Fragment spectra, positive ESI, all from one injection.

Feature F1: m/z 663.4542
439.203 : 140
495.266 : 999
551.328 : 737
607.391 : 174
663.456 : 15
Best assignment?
Likely Tris(2,4-di-tert-butylphenyl)phosphate, CC(C)(C)c1ccc(OP(=O)(Oc2ccc(C(C)(C)C)cc2C(C)(C)C)Oc2ccc(C(C)(C)C)cc2C(C)(C)C)c(C(C)(C)C)c1 (C42H63O4P, [M+H]+). Class: Organic phosphoric acids and derivatives. Observed at 79.8 min.
Possible structures for C42H63O4P [M+H]+ (probability): Tris(2,4-di-tert-butylphenyl)phosphate, CC(C)(C)c1ccc(OP(=O)(Oc2ccc(C(C)(C)C)cc2C(C)(C)C)Oc2ccc(C(C)(C)C)cc2C(C)(C)C)c(C(C)(C)C)c1 0.80 | tris(3,5-ditert-butylphenyl) phosphate, CC(C)(C)c1cc(OP(=O)(Oc2cc(C(C)(C)C)cc(C(C)(C)C)c2)Oc2cc(C(C)(C)C)cc(C(C)(C)C)c2)cc(C(C)(C)C)c1 0.04 | something else 0.16
Annotated peaks: 663.456 C42H64O4P+ (precursor) | 607.391 C38H56O4P+ (C4H8 lost) | 551.328 C34H48O4P+ | 495.266 C30H40O4P+ | 439.203 C26H32O4P+

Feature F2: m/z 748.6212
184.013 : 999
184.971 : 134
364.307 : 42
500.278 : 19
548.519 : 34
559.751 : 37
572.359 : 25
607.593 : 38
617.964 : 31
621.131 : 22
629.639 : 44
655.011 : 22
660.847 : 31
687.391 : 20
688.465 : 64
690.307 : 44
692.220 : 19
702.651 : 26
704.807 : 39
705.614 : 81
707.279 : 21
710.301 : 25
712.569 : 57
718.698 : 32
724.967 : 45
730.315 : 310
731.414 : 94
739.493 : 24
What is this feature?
Best ion formula, uncertain: C42H87NO7P+. Observed at 80.0 min.
Annotated peaks: 705.614 C41H86O6P+ (HNCO lost)

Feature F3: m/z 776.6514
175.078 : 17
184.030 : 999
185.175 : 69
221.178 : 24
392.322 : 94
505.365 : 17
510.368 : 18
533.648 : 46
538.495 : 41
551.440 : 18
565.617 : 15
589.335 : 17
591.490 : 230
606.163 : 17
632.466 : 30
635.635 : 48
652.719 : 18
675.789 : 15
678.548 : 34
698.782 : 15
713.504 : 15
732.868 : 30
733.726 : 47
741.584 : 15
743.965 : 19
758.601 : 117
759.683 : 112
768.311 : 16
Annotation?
Best ion formula, uncertain: C44H91NO7P+. A better scan would help confirm this. Observed at 80.0 min.

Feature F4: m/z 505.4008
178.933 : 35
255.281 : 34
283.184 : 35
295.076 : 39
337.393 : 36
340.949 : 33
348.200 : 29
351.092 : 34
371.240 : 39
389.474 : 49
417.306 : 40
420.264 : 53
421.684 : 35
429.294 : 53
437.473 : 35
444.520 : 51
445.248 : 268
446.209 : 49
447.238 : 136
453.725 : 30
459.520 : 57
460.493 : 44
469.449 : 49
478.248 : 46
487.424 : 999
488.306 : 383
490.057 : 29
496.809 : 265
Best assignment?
Best ion formula, uncertain: C30H53N2O4+. A better scan would help confirm this. Some main peaks are unassigned, so the spectrum may be mixed. Observed at 80.1 min.

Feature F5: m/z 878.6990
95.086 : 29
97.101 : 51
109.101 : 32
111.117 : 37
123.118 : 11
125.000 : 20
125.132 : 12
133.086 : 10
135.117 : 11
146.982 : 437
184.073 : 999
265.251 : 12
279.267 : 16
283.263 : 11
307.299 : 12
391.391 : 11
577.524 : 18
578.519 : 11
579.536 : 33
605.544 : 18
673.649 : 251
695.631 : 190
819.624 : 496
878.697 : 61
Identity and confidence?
Mass differences fit C3H9N to 819.624. Fragments with one fitting formula: 97.101 C7H13+. Formula: undetermined. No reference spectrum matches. Observed at 80.2 min.

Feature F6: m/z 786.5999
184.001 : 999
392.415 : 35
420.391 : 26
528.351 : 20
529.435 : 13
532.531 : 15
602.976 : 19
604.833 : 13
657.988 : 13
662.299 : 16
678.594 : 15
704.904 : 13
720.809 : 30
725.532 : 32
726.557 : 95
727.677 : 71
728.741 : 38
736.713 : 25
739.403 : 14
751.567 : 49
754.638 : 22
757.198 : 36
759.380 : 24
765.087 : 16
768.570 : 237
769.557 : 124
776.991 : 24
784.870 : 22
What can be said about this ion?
Best ion formula, uncertain: C44H85NO8P+. Observed at 80.2 min.
Annotated peaks: 768.570 C44H81O8P+• | 751.567 C44H80O7P+ (H2O + NH3 lost) | 184.001 C3H7NO6P+

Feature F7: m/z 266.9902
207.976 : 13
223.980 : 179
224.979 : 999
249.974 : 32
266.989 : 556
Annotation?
Likely inorganic or metal-containing ion. Observed at 80.3 min.

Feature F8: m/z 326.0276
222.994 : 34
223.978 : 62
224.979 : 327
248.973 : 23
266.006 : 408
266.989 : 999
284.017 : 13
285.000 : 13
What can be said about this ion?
Likely inorganic or metal-containing ion. A better scan would help confirm this. Observed at 80.3 min.

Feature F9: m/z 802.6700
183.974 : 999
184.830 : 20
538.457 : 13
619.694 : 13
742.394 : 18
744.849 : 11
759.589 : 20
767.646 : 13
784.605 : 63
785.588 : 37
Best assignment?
Best ion formula, uncertain: C46H93NO7P+. A better scan would help confirm this. Some main peaks are unassigned, so the spectrum may be mixed. Observed at 80.3 min.

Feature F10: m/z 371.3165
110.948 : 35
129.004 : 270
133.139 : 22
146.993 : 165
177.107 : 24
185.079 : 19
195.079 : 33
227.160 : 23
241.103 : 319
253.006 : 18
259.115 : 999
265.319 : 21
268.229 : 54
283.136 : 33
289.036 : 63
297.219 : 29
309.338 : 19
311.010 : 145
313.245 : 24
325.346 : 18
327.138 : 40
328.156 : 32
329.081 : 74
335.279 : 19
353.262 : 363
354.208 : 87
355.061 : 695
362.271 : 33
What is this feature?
Composition C22H43O4+; not identified further. A better scan would help confirm this. Some main peaks are unassigned, so the spectrum may be mixed. Observed at 80.4 min.

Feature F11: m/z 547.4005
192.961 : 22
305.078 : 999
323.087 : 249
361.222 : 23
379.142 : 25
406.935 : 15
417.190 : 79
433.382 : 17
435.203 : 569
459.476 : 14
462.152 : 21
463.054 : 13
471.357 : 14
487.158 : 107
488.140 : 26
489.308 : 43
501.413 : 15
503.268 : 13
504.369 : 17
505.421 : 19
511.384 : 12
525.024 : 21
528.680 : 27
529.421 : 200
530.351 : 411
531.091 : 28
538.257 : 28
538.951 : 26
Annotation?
Composition C33H55O6+; not identified further. A better scan would help confirm this. Some main peaks are unassigned, so the spectrum may be mixed. Observed at 80.4 min.

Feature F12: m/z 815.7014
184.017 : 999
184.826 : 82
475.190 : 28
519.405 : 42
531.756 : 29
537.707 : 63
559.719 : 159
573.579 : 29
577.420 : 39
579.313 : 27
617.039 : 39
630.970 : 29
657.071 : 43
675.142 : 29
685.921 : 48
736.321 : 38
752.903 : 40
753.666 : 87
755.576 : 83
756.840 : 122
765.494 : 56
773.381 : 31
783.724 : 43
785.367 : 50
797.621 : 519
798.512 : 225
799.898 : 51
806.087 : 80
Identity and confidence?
Best ion formula, uncertain: C47H96N2O6P+. Observed at 80.5 min.

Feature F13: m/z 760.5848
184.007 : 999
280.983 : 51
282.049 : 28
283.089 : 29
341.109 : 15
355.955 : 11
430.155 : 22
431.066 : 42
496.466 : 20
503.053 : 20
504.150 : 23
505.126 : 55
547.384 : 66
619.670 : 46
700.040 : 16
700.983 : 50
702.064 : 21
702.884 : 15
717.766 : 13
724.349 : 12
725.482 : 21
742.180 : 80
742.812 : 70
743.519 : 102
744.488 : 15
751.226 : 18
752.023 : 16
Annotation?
Best ion formula, uncertain: C42H83NO8P+. Class: Glycerophospholipids. Observed at 80.6 min.

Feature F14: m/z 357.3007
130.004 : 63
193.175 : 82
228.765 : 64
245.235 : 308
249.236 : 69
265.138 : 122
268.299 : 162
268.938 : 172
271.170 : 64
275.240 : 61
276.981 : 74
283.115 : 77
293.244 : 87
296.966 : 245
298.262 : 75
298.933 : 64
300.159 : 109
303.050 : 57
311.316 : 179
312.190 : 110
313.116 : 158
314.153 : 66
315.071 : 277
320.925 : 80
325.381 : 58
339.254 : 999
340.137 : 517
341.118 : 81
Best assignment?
Best ion formula, uncertain: C21H41O4+. A better scan would help confirm this. Observed at 80.6 min.

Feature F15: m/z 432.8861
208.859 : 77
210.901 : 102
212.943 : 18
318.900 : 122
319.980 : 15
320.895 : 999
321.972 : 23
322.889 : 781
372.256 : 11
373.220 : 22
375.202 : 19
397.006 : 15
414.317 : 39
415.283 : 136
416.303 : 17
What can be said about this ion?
Likely inorganic or metal-containing ion. Observed at 80.6 min.

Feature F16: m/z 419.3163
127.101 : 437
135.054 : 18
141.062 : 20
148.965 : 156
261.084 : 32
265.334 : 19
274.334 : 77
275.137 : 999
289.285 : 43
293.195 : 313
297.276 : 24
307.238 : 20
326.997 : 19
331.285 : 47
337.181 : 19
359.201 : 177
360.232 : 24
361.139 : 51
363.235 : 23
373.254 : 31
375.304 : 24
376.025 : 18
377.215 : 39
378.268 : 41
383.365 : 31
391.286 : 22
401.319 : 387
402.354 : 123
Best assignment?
Best ion formula, uncertain: C26H43O4+. A better scan would help confirm this. Some main peaks are unassigned, so the spectrum may be mixed. Observed at 80.7 min.

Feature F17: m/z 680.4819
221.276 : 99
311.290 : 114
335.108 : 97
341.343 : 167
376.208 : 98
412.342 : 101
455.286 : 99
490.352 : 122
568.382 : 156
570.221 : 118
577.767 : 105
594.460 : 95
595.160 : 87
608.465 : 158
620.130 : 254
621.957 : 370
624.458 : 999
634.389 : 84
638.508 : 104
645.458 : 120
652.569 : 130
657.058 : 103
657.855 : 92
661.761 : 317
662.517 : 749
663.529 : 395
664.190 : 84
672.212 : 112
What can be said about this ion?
Best ion formula, uncertain: C42H67NO4P+. Another ion of the same compound would help confirm this. Observed at 80.8 min.

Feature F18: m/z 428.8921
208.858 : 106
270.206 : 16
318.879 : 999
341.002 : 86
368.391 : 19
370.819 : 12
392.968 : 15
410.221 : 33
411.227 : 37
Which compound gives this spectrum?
Likely Tris(1,3-dichloro-2-propyl) phosphate, O=P(OC(CCl)CCl)(OC(CCl)CCl)OC(CCl)CCl (C9H15Cl6O4P, [M+H]+). A better scan would help confirm this. Observed at 80.8 min.
Possible structures for C9H15Cl6O4P [M+H]+ (probability): Tris(1,3-dichloro-2-propyl) phosphate, O=P(OC(CCl)CCl)(OC(CCl)CCl)OC(CCl)CCl 0.74 | something else 0.26

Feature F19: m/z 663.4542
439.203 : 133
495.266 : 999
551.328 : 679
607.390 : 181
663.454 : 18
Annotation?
Likely Tris(2,4-di-tert-butylphenyl)phosphate, CC(C)(C)c1ccc(OP(=O)(Oc2ccc(C(C)(C)C)cc2C(C)(C)C)Oc2ccc(C(C)(C)C)cc2C(C)(C)C)c(C(C)(C)C)c1 (C42H63O4P, [M+H]+). Observed at 80.8 min.
Possible structures for C42H63O4P [M+H]+ (probability): Tris(2,4-di-tert-butylphenyl)phosphate, CC(C)(C)c1ccc(OP(=O)(Oc2ccc(C(C)(C)C)cc2C(C)(C)C)Oc2ccc(C(C)(C)C)cc2C(C)(C)C)c(C(C)(C)C)c1 0.80 | tris(3,5-ditert-butylphenyl) phosphate, CC(C)(C)c1cc(OP(=O)(Oc2cc(C(C)(C)C)cc(C(C)(C)C)c2)Oc2cc(C(C)(C)C)cc(C(C)(C)C)c2)cc(C(C)(C)C)c1 0.04 | something else 0.16
Annotated peaks: 663.454 C42H64O4P+ (precursor) | 607.390 C38H56O4P+ (C4H8 lost) | 551.328 C34H48O4P+ | 495.266 C30H40O4P+ | 439.203 C26H32O4P+

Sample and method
Species: Homo sapiens
Mass spectrometer: LTQ Orbitrap Velos
Run details: material: cultured lung cells, lipid extract; extract: MPLEx chloroform/methanol, organic phase (lipids); strain: Calu-3; treatment: pandemic H1N1 influenza virus (Cal04); time: 12 h; method: lipidomics LC-MS/MS, positive mode, C18 column, LTQ Orbitrap Velos
Dataset: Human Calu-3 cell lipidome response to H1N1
Keywords: omics, lipidomics, H7N9
